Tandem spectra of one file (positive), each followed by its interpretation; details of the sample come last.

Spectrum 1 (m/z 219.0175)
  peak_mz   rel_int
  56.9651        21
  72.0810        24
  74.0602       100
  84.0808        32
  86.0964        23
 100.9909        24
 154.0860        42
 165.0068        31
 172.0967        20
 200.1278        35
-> Neutral losses: C6H10O5 to 56.9651. RT = 21 s

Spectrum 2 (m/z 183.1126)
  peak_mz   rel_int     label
 108.0809         6 C7H10N+ (loss of C2H5NO2)
 113.9636        11
 136.0760         6 C8H10NO+ (loss of CH5NO)
 136.0989         8 C8H12N2+•
 152.0944        10 C8H12N2O+•
 153.1023        28 C8H13N2O+ (loss of CH2O)
 155.9747        10
 160.9166        20
 165.1020        44 C9H13N2O+ (loss of H2O)
 183.1128       100 precursor
-> Likely formula C9H14N2O2 ([M+H]+, ion C9H15N2O2+). RT = 40 s

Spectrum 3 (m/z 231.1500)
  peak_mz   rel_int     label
  84.9598        13
 100.0759         7 C5H10NO+
 132.0804         4
 144.0806       100 C10H10N+ (loss of C4H9NO)
 174.9000         4
 192.9109        11
-> Likely formula C14H18N2O ([M+H]+, ion C14H19N2O+). RT = 143 s

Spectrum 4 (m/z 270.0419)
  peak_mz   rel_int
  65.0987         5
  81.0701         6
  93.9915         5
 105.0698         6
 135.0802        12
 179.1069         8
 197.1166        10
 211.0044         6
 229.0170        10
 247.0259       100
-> Low-mass fragments fit 135.0802 C9H11O+, 105.0698 C8H9+, 81.0701 C6H9+. RT = 164 s

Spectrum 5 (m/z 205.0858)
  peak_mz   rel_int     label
  84.9595         8
 113.9636        28
 122.9668         7
 131.0848         7 C10H11+ (loss of C2H2O3)
 131.9742         7
 145.0646       100 C10H9O+ (loss of C2H4O2)
 159.1167        10
 162.2016         7
 187.0745        51 C12H11O2+ (loss of H2O)
 205.0864        35 precursor
-> The ion is C12H13O3+. A better scan would help confirm this. RT = 198 s

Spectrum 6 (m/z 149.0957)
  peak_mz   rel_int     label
  65.0388        22 C5H5+ (loss of C5H8O)
  79.0542         6 C6H7+ (loss of C4H6O)
  93.0332         6 C6H5O+ (loss of C4H8)
  93.0697        28 C7H9+ (loss of C3H4O)
 105.0335         5 C7H5O+ (loss of C3H8)
 105.0696         7 C8H9+ (loss of C2H4O)
 107.0855        17 C8H11+ (loss of C2H2O)
 121.0282        86
 121.1008        26 C9H13+ (loss of CO)
 149.0959       100 precursor
-> The ion is C10H13O+. RT = 403 s.
Structure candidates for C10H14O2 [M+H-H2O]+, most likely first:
- Perillic acid, C=C(C)C1CC=C(C(=O)O)CC1 (38%)
- something else (62%)

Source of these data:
Organism: Mus musculus
Instrument: Q Exactive
Preparation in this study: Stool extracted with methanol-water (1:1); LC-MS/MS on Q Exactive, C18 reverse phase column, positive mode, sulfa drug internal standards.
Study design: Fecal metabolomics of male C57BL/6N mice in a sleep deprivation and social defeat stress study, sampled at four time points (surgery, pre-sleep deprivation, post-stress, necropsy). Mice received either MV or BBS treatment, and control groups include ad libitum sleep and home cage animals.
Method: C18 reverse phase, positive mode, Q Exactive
Time: surgery
Material: stool
Latitude and longitude as deposited: 42.06 N, 87.67 W
Treatment: MV
Sleep: sleep deprivation
Strain: C57BL/6N
Extract: methanol-water (1:1)
Study: ONR Primary - Stool
